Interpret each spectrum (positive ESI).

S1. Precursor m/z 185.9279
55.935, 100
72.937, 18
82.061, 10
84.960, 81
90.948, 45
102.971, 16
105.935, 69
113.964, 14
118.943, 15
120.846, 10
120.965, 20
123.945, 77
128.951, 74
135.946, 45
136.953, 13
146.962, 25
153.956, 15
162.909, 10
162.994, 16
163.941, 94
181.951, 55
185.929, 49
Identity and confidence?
Reads as inorganic or metal-containing ion. Retention 12.3 min.

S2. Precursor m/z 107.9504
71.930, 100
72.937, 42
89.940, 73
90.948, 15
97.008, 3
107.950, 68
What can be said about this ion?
Reads as inorganic or metal-containing ion. Retention 12.4 min.

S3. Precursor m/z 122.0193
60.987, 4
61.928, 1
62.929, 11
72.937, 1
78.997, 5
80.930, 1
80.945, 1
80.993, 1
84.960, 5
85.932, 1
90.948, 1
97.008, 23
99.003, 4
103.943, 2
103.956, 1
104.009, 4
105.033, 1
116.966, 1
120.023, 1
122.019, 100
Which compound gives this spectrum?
Reads as inorganic or metal-containing ion. A better scan would help confirm this. Retention 12.5 min.

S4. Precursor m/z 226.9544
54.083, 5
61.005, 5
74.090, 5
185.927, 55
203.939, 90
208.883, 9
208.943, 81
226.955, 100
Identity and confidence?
Reads as inorganic or metal-containing ion. Retention 12.3 min.

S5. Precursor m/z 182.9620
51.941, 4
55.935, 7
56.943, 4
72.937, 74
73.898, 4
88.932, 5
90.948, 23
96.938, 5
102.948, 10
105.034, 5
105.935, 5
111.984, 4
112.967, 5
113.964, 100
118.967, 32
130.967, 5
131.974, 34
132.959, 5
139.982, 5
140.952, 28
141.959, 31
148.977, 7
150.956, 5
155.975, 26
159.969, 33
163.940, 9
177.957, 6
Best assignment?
Reads as inorganic or metal-containing ion. Retention 12.4 min.

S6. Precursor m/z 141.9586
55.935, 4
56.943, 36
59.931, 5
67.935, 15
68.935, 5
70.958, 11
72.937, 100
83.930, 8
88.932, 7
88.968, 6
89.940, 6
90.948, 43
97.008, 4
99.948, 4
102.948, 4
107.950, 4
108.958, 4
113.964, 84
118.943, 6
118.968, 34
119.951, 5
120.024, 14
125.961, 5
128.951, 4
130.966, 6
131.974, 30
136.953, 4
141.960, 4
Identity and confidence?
Reads as inorganic or metal-containing ion. Retention 12.5 min.

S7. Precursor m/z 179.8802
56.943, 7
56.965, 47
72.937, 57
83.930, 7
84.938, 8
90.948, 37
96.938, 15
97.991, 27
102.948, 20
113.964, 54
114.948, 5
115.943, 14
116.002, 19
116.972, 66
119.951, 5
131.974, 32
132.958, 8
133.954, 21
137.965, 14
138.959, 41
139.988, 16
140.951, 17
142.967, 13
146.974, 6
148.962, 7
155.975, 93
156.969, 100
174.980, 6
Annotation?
Reads as inorganic or metal-containing ion. Retention 12.2 min.

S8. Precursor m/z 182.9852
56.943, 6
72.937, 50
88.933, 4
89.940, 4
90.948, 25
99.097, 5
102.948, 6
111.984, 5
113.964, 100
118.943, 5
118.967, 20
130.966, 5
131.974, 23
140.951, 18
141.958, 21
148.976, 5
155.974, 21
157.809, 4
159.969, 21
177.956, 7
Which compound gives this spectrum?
Reads as inorganic or metal-containing ion. Retention 12.4 min.

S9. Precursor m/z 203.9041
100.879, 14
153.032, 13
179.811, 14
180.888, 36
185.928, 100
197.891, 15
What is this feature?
Reads as inorganic or metal-containing ion. A better scan would help confirm this. Retention 12.4 min.

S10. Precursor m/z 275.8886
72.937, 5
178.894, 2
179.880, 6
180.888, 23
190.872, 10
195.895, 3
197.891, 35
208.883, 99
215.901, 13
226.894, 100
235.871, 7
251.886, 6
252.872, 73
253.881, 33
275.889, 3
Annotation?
Reads as inorganic or metal-containing ion. Retention 12.4 min.

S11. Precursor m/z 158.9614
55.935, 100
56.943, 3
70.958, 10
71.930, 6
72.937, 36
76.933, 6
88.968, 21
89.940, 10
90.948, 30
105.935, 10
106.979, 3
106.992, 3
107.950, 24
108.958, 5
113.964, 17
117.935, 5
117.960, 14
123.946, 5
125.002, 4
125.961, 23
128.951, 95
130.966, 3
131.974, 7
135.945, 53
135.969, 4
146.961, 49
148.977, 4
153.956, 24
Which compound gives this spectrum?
Reads as inorganic or metal-containing ion. Retention 12.4 min.

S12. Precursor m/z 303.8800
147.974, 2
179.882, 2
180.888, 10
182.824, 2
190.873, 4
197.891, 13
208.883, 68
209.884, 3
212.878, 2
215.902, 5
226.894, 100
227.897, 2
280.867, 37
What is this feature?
Reads as inorganic or metal-containing ion. Retention 12.4 min.

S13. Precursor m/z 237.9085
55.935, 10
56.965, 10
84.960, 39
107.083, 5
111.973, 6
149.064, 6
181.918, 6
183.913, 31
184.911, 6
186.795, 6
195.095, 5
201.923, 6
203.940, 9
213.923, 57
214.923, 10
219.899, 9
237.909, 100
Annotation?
Reads as inorganic or metal-containing ion. Retention 12.2 min.

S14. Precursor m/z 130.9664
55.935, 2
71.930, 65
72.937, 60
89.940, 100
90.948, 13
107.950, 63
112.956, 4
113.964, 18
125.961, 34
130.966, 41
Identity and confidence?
Reads as inorganic or metal-containing ion. Retention 12.3 min.

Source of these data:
Source: Mus musculus
Mass spectrometer: Q Exactive
Method: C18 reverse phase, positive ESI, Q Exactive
Material: vagina
Extract: methanol-water (1:1)
Sex: female
Title: ABX 3D Mouse Plates 17-21
Keywords: Antibiotics, mouse models
